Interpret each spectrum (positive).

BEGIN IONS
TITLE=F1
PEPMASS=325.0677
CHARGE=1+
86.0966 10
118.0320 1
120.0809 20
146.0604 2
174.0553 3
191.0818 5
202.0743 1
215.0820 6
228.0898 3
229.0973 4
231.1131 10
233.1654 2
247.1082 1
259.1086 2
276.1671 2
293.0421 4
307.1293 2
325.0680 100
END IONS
Best ion formula, uncertain: C14H17N2O3S2+. Another ion of the same compound would help confirm this. Elutes at 4.8 min.
Annotated peaks: m/z 86.0966 C5H12N+; m/z 118.0320 C4H8NOS+; m/z 120.0809 C8H10N+; m/z 146.0604 C9H8NO+; m/z 174.0553 C10H8NO2+; m/z 191.0818 C10H11N2O2+; m/z 215.0820 C12H11N2O2+; m/z 228.0898 C13H12N2O2+•; m/z 229.0973 C13H13N2O2+; m/z 231.1131 C13H15N2O2+; m/z 247.1082 C13H15N2O3+; m/z 259.1086 C14H15N2O3+; m/z 293.0421 C13H13N2O2S2+; m/z 325.0680 precursor

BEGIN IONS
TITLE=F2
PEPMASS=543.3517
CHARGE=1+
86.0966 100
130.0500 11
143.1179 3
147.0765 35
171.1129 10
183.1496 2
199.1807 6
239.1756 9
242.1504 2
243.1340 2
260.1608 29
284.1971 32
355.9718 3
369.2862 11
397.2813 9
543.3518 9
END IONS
C25H47N6O7+; most likely C25H46N6O7 as [M+H]+. No structure assigned. Elutes at 4.8 min.
Annotated peaks: m/z 86.0966 C5H12N+; m/z 130.0500 C5H8NO3+; m/z 147.0765 C5H11N2O3+; m/z 171.1129 C8H15N2O2+; m/z 199.1807 C11H23N2O+; m/z 239.1756 C13H23N2O2+; m/z 260.1608 C11H22N3O4+; m/z 284.1971 C14H26N3O3+; m/z 369.2862 C19H37N4O3+; m/z 397.2813 C20H37N4O4+; m/z 543.3518 precursor

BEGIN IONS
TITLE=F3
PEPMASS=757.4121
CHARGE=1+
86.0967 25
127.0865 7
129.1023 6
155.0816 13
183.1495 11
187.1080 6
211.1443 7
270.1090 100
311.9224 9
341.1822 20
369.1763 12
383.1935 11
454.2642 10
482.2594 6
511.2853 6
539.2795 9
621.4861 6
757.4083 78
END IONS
Fragments with one fitting formula: 86.0967 C5H12N+. Candidate ion formulas, none certain: C37H61N2O14+ (score 0.13, explains 88%). Elutes at 4.7 min.

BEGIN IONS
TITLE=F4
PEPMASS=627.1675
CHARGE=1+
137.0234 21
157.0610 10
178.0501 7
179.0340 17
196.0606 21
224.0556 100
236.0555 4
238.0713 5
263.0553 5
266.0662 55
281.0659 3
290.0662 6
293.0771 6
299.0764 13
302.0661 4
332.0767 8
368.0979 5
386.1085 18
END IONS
Tentatively O=C(NC(COC(=O)C(CO)NC(=O)c1cc(C2OC(CO)C(O)C(O)C2O)cc(O)c1O)C(=O)O)c1cccc(O)c1O or a related isomer (C26H30N2O16, [M+H]+). Elutes at 4.7 min.
Annotated peaks: m/z 137.0234 C7H5O3+; m/z 157.0610 C6H9N2O3+; m/z 178.0501 C9H8NO3+; m/z 179.0340 C9H7O4+; m/z 196.0606 C9H10NO4+; m/z 224.0556 C10H10NO5+; m/z 238.0713 C11H12NO5+; m/z 263.0553 C13H11O6+; m/z 266.0662 C12H12NO6+; m/z 290.0662 C14H12NO6+; m/z 293.0771 C13H13N2O6+; m/z 299.0764 C13H15O8+; m/z 332.0767 C16H14NO7+; m/z 368.0979 C16H18NO9+; m/z 386.1085 C16H20NO10+
Structure candidates for C26H30N2O16 [M+H]+, most likely first: O=C(NC(COC(=O)C(CO)NC(=O)c1cccc(O)c1O)C(=O)O)c1cc(C2OC(CO)C(O)C(O)C2O)cc(O)c1O (20%); O=C(NC(COC(=O)C(CO)NC(=O)c1cc(C2OC(CO)C(O)C(O)C2O)cc(O)c1O)C(=O)O)c1cccc(O)c1O (12%); none of these (68%)

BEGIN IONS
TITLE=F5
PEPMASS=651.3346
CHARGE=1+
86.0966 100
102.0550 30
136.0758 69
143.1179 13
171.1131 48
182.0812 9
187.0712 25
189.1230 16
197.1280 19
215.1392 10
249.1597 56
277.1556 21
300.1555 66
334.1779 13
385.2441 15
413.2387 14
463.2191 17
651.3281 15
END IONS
Fragments with one fitting formula: 171.1131 C8H15N2O2+, 102.0550 C4H8NO2+, 86.0966 C5H12N+. Elutes at 4.8 min.

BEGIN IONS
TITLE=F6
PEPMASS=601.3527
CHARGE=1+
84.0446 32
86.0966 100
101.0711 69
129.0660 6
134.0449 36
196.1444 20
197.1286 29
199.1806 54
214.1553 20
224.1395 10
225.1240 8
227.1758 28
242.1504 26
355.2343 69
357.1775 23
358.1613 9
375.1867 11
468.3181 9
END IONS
Tentatively CCC(C)C(NC(=O)C(CC(=O)O)NC(=O)C(CCC(N)=O)NC(=O)C(CC(C)C)NC(=O)C(N)CC(C)C)C(=O)O or a related isomer (C27H48N6O9, [M+H]+). Elutes at 4.7 min.
Annotated peaks: m/z 84.0446 C4H6NO+; m/z 86.0966 C5H12N+; m/z 101.0711 C4H9N2O+; m/z 129.0660 C5H9N2O2+; m/z 134.0449 C4H8NO4+; m/z 196.1444 C10H18N3O+; m/z 197.1286 C10H17N2O2+; m/z 199.1806 C11H23N2O+; m/z 214.1553 C10H20N3O2+; m/z 224.1395 C11H18N3O2+; m/z 225.1240 C11H17N2O3+; m/z 227.1758 C12H23N2O2+; m/z 242.1504 C11H20N3O3+; m/z 357.1775 C15H25N4O6+; m/z 358.1613 C15H24N3O7+; m/z 375.1867 C15H27N4O7+

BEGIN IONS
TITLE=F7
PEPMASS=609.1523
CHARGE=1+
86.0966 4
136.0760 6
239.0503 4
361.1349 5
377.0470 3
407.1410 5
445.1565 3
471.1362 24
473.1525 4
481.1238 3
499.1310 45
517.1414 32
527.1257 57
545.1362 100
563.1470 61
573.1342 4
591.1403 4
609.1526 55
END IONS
Losses from the precursor: CH2O2 to 563.1470, CH2O2 + H2O to 545.1362. Fragments with one fitting formula: 136.0760 C8H10NO+. Candidate ion formulas, none certain: C21H29N4O17+ (score 0.25, explains 98%). Elutes at 4.6 min.

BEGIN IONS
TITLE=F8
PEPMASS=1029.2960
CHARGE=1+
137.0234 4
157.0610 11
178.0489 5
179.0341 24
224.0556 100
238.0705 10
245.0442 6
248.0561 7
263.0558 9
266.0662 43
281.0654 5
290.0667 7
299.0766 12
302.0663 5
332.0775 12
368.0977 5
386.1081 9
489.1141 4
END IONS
Tentatively O=C(NC(COC(=O)C(COC(=O)C(CO)NC(=O)c1cccc(O)c1O)NC(=O)c1cc(C2OC(CO)C(O)C(O)C2O)cc(O)c1O)C(=O)O)c1cc(C2OC(CO)C(O)C(O)C2O)cc(O)c1O or a related isomer (C42H49N3O26, [M+NH4]+). Elutes at 4.8 min.
Annotated peaks: m/z 157.0610 C6H9N2O3+; m/z 179.0341 C9H7O4+; m/z 224.0556 C10H10NO5+; m/z 238.0705 C11H12NO5+; m/z 245.0442 C13H9O5+; m/z 248.0561 C12H10NO5+; m/z 266.0662 C12H12NO6+; m/z 281.0654 C13H13O7+; m/z 290.0667 C14H12NO6+; m/z 302.0663 C15H12NO6+; m/z 332.0775 C16H14NO7+; m/z 368.0977 C16H18NO9+; m/z 386.1081 C16H20NO10+
Structure candidates for C42H49N3O26 [M+NH4]+, most likely first: O=C(NC(COC(=O)C(COC(=O)C(CO)NC(=O)c1cccc(O)c1O)NC(=O)c1cc(C2OC(CO)C(O)C(O)C2O)cc(O)c1O)C(=O)O)c1cc(C2OC(CO)C(O)C(O)C2O)cc(O)c1O (26%); O=C(NC(COC(=O)C(COC(=O)C(CO)NC(=O)c1cc(C2OC(CO)C(O)C(O)C2O)cc(O)c1O)NC(=O)c1cc(C2OC(CO)C(O)C(O)C2O)cc(O)c1O)C(=O)O)c1cccc(O)c1O (5%); none of these (69%)

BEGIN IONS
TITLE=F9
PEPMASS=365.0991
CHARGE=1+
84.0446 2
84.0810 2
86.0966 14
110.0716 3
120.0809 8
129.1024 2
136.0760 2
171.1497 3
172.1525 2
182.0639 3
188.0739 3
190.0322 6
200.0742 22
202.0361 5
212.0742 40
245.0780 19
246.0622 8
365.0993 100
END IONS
Best ion formula, uncertain: C17H21N2O3S2+. Elutes at 4.7 min.
Annotated peaks: m/z 84.0446 C4H6NO+; m/z 84.0810 C5H10N+; m/z 86.0966 C5H12N+; m/z 120.0809 C8H10N+; m/z 129.1024 C6H13N2O+; m/z 136.0760 C8H10NO+; m/z 182.0639 C9H12NOS+; m/z 188.0739 C8H14NO2S+; m/z 190.0322 C10H8NOS+; m/z 200.0742 C9H14NO2S+; m/z 202.0361 C8H12NOS2+; m/z 212.0742 C10H14NO2S+; m/z 245.0780 C10H17N2OS2+; m/z 246.0622 C10H16NO2S2+; m/z 365.0993 precursor

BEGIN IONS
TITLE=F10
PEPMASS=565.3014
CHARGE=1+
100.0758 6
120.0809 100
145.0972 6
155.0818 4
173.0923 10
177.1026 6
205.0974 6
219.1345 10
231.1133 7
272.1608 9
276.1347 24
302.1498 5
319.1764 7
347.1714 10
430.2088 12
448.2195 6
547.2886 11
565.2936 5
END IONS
Best ion formula, uncertain: C26H41N6O8+. Elutes at 4.6 min.
Annotated peaks: m/z 100.0758 C5H10NO+; m/z 120.0809 C8H10N+; m/z 145.0972 C6H13N2O2+; m/z 155.0818 C7H11N2O2+; m/z 173.0923 C7H13N2O3+; m/z 177.1026 C10H13N2O+; m/z 205.0974 C11H13N2O2+; m/z 231.1133 C13H15N2O2+; m/z 272.1608 C12H22N3O4+; m/z 276.1347 C14H18N3O3+; m/z 302.1498 C16H20N3O3+; m/z 430.2088 C21H28N5O5+; m/z 448.2195 C21H30N5O6+; m/z 547.2886 C26H39N6O7+; m/z 565.2936 precursor

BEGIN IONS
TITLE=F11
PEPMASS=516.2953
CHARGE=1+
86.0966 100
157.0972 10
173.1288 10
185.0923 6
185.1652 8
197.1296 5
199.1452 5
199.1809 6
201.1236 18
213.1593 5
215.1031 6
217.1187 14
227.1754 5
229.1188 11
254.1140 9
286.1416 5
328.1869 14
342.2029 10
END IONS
Fragments with one fitting formula: 173.1288 C8H17N2O2+, 86.0966 C5H12N+. Elutes at 4.8 min.

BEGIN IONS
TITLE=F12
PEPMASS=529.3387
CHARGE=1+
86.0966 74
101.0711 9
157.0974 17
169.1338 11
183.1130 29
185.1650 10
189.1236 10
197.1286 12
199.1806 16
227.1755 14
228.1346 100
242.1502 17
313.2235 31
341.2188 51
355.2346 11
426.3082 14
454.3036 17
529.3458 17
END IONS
Fragments with one fitting formula: 169.1338 C9H17N2O+, 157.0974 C7H13N2O2+, 101.0711 C4H9N2O+, 86.0966 C5H12N+. Candidate ion formulas, none certain: C29H45N4O5+ (score 0.15, explains 95%). Elutes at 4.6 min.

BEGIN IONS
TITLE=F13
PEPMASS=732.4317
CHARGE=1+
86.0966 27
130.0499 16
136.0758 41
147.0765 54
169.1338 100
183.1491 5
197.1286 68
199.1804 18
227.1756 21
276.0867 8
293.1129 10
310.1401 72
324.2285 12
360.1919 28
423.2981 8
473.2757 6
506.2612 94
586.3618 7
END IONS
C36H58N7O9+; most likely C36H57N7O9 as [M+H]+. No structure assigned. Elutes at 4.8 min.
Annotated peaks: m/z 86.0966 C5H12N+; m/z 130.0499 C5H8NO3+; m/z 136.0758 C8H10NO+; m/z 147.0765 C5H11N2O3+; m/z 169.1338 C9H17N2O+; m/z 183.1491 C10H19N2O+; m/z 197.1286 C10H17N2O2+; m/z 199.1804 C11H23N2O+; m/z 227.1756 C12H23N2O2+; m/z 276.0867 C14H14NO5+; m/z 293.1129 C14H17N2O5+; m/z 324.2285 C17H30N3O3+; m/z 423.2981 C22H39N4O4+; m/z 506.2612 C24H36N5O7+; m/z 586.3618 C31H48N5O6+

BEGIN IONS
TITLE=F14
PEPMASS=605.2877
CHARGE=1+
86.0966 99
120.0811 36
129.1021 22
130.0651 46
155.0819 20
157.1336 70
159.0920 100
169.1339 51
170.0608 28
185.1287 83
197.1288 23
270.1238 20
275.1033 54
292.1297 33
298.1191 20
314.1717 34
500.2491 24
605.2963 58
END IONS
Fragments with one fitting formula: 169.1339 C9H17N2O+, 159.0920 C10H11N2+, 155.0819 C7H11N2O2+, 130.0651 C9H8N+, 120.0811 C8H10N+, 86.0966 C5H12N+. Elutes at 4.6 min.

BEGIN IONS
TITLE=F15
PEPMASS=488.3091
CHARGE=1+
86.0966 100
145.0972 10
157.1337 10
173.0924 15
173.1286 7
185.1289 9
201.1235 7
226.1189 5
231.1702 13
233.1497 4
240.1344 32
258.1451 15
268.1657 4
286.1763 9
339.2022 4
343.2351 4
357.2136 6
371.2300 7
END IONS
Best ion formula, uncertain: C22H42N5O7+. Another ion of the same compound would help confirm this. Elutes at 4.7 min.
Annotated peaks: m/z 86.0966 C5H12N+; m/z 145.0972 C6H13N2O2+; m/z 157.1337 C8H17N2O+; m/z 173.0924 C7H13N2O3+; m/z 173.1286 C8H17N2O2+; m/z 185.1289 C9H17N2O2+; m/z 201.1235 C9H17N2O3+; m/z 226.1189 C10H16N3O3+; m/z 231.1702 C11H23N2O3+; m/z 233.1497 C10H21N2O4+; m/z 240.1344 C11H18N3O3+; m/z 258.1451 C11H20N3O4+; m/z 268.1657 C13H22N3O3+; m/z 286.1763 C13H24N3O4+; m/z 339.2022 C16H27N4O4+; m/z 343.2351 C16H31N4O4+; m/z 357.2136 C16H29N4O5+; m/z 371.2300 C17H31N4O5+

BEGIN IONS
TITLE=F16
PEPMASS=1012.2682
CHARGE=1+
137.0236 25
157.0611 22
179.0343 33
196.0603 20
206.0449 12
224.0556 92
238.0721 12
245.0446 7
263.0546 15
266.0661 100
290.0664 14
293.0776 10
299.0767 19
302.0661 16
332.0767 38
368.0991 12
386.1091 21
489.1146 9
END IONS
Tentatively O=C(NC(COC(=O)C(COC(=O)C(CO)NC(=O)c1cc(C2OC(CO)C(O)C(O)C2O)cc(O)c1O)NC(=O)c1cc(C2OC(CO)C(O)C(O)C2O)cc(O)c1O)C(=O)O)c1cccc(O)c1O or a related isomer (C42H49N3O26, [M+H]+). Elutes at 4.7 min.
Annotated peaks: m/z 137.0236 C7H5O3+; m/z 157.0611 C6H9N2O3+; m/z 179.0343 C9H7O4+; m/z 196.0603 C9H10NO4+; m/z 206.0449 C10H8NO4+; m/z 224.0556 C10H10NO5+; m/z 238.0721 C11H12NO5+; m/z 245.0446 C13H9O5+; m/z 263.0546 C13H11O6+; m/z 266.0661 C12H12NO6+; m/z 290.0664 C14H12NO6+; m/z 293.0776 C13H13N2O6+; m/z 299.0767 C13H15O8+; m/z 302.0661 C15H12NO6+; m/z 332.0767 C16H14NO7+; m/z 368.0991 C16H18NO9+; m/z 386.1091 C16H20NO10+
Structure candidates for C42H49N3O26 [M+H]+, most likely first: O=C(NC(COC(=O)C(COC(=O)C(CO)NC(=O)c1cccc(O)c1O)NC(=O)c1cc(C2OC(CO)C(O)C(O)C2O)cc(O)c1O)C(=O)O)c1cc(C2OC(CO)C(O)C(O)C2O)cc(O)c1O (30%); O=C(NC(COC(=O)C(COC(=O)C(CO)NC(=O)c1cc(C2OC(CO)C(O)C(O)C2O)cc(O)c1O)NC(=O)c1cc(C2OC(CO)C(O)C(O)C2O)cc(O)c1O)C(=O)O)c1cccc(O)c1O (14%); none of these (56%)

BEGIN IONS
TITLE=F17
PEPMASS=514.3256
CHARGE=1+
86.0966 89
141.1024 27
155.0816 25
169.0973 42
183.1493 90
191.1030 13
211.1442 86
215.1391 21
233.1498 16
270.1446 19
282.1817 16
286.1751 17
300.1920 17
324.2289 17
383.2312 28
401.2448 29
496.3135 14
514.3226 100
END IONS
C24H44N5O7+; most likely C24H43N5O7 as [M+H]+. No structure assigned. Elutes at 4.6 min.
Annotated peaks: m/z 86.0966 C5H12N+; m/z 141.1024 C7H13N2O+; m/z 155.0816 C7H11N2O2+; m/z 169.0973 C8H13N2O2+; m/z 183.1493 C10H19N2O+; m/z 191.1030 C7H15N2O4+; m/z 211.1442 C11H19N2O2+; m/z 215.1391 C10H19N2O3+; m/z 233.1498 C10H21N2O4+; m/z 270.1446 C12H20N3O4+; m/z 282.1817 C14H24N3O3+; m/z 286.1751 C13H24N3O4+; m/z 300.1920 C14H26N3O4+; m/z 324.2289 C17H30N3O3+; m/z 401.2448 C23H33N2O4+; m/z 496.3135 C24H42N5O6+; m/z 514.3226 precursor

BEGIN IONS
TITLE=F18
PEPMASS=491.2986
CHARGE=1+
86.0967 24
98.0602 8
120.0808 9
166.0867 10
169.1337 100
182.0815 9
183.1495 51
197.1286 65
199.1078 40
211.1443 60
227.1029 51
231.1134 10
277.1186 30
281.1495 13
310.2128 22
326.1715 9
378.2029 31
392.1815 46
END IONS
Best ion formula, uncertain: C24H39N6O5+. Elutes at 4.7 min.
Annotated peaks: m/z 86.0967 C5H12N+; m/z 98.0602 C5H8NO+; m/z 120.0808 C8H10N+; m/z 166.0867 C9H12NO2+; m/z 169.1337 C9H17N2O+; m/z 182.0815 C9H12NO3+; m/z 183.1495 C10H19N2O+; m/z 197.1286 C10H17N2O2+; m/z 199.1078 C9H15N2O3+; m/z 211.1443 C11H19N2O2+; m/z 227.1029 C10H15N2O4+; m/z 231.1134 C13H15N2O2+; m/z 277.1186 C14H17N2O4+; m/z 281.1495 C14H21N2O4+; m/z 310.2128 C16H28N3O3+; m/z 326.1715 C15H24N3O5+; m/z 378.2029 C19H28N3O5+; m/z 392.1815 C17H24N6O5+•

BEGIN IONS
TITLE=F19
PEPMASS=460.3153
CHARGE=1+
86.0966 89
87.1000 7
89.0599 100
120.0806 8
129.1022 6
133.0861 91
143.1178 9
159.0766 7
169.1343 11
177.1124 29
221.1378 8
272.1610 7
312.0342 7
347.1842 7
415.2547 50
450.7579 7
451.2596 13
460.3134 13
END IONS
Best ion formula, uncertain: C20H46NO10+. Elutes at 4.8 min.
Annotated peaks: m/z 89.0599 C4H9O2+; m/z 133.0861 C6H13O3+; m/z 177.1124 C8H17O4+; m/z 221.1378 C10H21O5+; m/z 415.2547 C18H39O10+; m/z 460.3134 precursor

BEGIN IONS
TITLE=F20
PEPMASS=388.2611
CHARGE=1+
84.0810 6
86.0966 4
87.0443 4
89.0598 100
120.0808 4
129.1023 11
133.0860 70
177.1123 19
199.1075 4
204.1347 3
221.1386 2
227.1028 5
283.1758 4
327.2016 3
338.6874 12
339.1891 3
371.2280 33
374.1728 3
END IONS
Fragments with one fitting formula: 133.0860 C6H13O3+, 89.0598 C4H9O2+, 84.0810 C5H10N+. Elutes at 4.6 min.

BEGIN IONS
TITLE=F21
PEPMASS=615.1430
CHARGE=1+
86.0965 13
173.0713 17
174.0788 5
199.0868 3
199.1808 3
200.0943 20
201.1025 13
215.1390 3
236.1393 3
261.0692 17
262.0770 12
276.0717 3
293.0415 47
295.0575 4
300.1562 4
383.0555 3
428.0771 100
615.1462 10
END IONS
Fragments with one fitting formula: 86.0965 C5H12N+. Candidate ion formulas, none certain: C26H28N2NaO14+ (score 0.09, explains 100%). Elutes at 4.8 min.

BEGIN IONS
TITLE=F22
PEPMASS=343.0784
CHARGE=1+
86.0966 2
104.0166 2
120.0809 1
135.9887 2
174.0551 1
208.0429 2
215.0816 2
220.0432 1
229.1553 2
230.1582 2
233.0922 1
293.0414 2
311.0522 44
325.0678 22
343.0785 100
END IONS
C14H19N2O4S2+; most likely C14H18N2O4S2 as [M+H]+. No structure assigned. Elutes at 4.7 min.
Annotated peaks: m/z 86.0966 C5H12N+; m/z 104.0166 C3H6NOS+; m/z 135.9887 C3H6NOS2+; m/z 208.0429 C10H10NO2S+; m/z 215.0816 C12H11N2O2+; m/z 311.0522 C13H15N2O3S2+; m/z 325.0678 C14H17N2O3S2+; m/z 343.0785 precursor

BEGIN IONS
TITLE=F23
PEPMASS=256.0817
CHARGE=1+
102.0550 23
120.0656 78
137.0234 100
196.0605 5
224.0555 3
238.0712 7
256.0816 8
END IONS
Tentatively methyl 2-[(2,3-dihydroxybenzoyl)amino]-3-hydroxypropanoate, COC(=O)C(CO)NC(=O)c1cccc(O)c1O or a related isomer (C11H13NO6, [M+H]+). Class: Benzene and substituted derivatives. Elutes at 4.8 min.
Annotated peaks: m/z 102.0550 C4H8NO2+; m/z 120.0656 C4H10NO3+; m/z 137.0234 C7H5O3+; m/z 196.0605 C9H10NO4+; m/z 238.0712 C11H12NO5+; m/z 256.0816 precursor
Structure candidates for C11H13NO6 [M+H]+, most likely first: methyl 2-[(2,3-dihydroxybenzoyl)amino]-3-hydroxypropanoate, COC(=O)C(CO)NC(=O)c1cccc(O)c1O (30%); methyl 3-[(2,3-dihydroxybenzoyl)amino]-2-hydroxypropanoate, COC(=O)C(O)CNC(=O)c1cccc(O)c1O (5%); methyl 2-[(2,6-dihydroxybenzoyl)amino]-3-hydroxypropanoate, COC(=O)C(CO)NC(=O)c1c(O)cccc1O (4%); none of these (61%)

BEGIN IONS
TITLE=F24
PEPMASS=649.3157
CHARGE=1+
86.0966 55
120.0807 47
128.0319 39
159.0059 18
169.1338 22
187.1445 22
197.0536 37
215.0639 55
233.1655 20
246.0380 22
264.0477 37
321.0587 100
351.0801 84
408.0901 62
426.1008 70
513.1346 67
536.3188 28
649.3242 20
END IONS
Fragments with one fitting formula: 169.1338 C9H17N2O+, 120.0807 C8H10N+, 86.0966 C5H12N+. Elutes at 4.7 min.

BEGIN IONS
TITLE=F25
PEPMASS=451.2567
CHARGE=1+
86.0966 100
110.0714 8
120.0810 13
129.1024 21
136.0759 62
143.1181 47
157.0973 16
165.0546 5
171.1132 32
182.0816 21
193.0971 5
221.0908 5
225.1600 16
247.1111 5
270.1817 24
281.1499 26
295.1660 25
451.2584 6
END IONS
C22H35N4O6+; most likely C22H34N4O6 as [M+H]+. No structure assigned. Elutes at 4.7 min.
Annotated peaks: m/z 86.0966 C5H12N+; m/z 110.0714 C5H8N3+; m/z 120.0810 C8H10N+; m/z 129.1024 C6H13N2O+; m/z 136.0759 C8H10NO+; m/z 143.1181 C7H15N2O+; m/z 157.0973 C7H13N2O2+; m/z 165.0546 C9H9O3+; m/z 171.1132 C8H15N2O2+; m/z 182.0816 C9H12NO3+; m/z 193.0971 C10H13N2O2+; m/z 225.1600 C12H21N2O2+; m/z 247.1111 C18H15O+; m/z 270.1817 C13H24N3O3+; m/z 281.1499 C14H21N2O4+; m/z 295.1660 C15H23N2O4+; m/z 451.2584 precursor

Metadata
Species: Escherichia coli
Acquired on: Q Exactive
Material: culture extract
Treatment: domoic acid
Method: chelomics
Strain: Nissle
Project: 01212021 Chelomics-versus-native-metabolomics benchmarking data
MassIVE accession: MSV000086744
